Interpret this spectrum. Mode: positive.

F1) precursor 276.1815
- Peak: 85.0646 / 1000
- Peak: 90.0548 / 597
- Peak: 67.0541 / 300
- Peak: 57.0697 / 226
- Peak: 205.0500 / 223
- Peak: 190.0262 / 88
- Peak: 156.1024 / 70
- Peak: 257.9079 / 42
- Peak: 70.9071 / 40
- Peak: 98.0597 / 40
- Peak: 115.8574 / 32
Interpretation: Ion C13H26NO5+, likely [M+H]+ of C13H25NO5; structure open. Likely class: Carboxylic acids and derivatives. Eluted at 276 s.

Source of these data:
Species: Streptomyces coelicolor
MS platform: Orbitrap ID-X
Run details: extract: butanol; method: Orbitrap ID-X LC-MS/MS
Project: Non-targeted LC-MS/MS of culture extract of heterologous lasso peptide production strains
